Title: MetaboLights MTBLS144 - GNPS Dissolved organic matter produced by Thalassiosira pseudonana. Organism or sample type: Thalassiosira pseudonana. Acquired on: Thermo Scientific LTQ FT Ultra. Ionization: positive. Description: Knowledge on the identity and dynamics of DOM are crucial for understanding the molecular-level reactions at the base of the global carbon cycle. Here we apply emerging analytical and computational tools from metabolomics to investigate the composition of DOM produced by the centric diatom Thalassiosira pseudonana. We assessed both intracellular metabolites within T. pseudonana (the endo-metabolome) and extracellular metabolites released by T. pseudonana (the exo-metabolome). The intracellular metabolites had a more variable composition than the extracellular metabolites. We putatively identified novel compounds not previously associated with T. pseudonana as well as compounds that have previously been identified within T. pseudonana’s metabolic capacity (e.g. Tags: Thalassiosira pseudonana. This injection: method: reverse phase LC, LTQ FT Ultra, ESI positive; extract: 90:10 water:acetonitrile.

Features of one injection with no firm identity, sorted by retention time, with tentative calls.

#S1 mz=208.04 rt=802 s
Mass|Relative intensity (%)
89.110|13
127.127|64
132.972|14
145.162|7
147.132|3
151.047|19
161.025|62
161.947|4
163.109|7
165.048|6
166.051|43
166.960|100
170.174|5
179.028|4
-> Reads as inorganic or metal-containing ion. This scan alone may not settle the call.

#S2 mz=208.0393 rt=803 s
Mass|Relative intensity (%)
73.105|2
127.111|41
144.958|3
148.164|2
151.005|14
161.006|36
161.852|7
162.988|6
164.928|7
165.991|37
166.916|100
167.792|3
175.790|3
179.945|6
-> Reads as inorganic or metal-containing ion. This scan alone may not settle the call.

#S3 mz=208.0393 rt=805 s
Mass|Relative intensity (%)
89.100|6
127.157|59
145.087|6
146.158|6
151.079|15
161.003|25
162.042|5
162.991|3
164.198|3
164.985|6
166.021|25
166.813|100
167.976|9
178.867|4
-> Reads as inorganic or metal-containing ion. This scan alone may not settle the call.

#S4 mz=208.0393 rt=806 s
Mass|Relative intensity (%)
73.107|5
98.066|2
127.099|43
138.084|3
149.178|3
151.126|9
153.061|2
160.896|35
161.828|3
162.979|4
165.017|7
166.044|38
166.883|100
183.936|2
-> Reads as inorganic or metal-containing ion. This scan alone may not settle the call.

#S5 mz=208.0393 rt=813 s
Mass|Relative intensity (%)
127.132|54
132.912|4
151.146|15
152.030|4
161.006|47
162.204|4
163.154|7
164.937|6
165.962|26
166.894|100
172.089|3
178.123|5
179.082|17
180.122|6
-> Reads as inorganic or metal-containing ion. This scan alone may not settle the call.

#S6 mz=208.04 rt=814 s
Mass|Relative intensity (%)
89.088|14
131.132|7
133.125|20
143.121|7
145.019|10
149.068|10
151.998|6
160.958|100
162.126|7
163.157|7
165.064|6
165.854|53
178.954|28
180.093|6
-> Reads as inorganic or metal-containing ion. This scan alone may not settle the call.

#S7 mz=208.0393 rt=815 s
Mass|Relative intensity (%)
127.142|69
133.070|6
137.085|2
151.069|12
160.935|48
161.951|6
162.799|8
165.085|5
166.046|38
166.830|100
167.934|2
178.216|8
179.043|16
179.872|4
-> Reads as inorganic or metal-containing ion. This scan alone may not settle the call.

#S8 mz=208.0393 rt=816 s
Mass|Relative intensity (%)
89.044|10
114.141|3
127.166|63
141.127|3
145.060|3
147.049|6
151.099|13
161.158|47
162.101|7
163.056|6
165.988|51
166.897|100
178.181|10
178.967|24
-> Reads as inorganic or metal-containing ion. This scan alone may not settle the call.
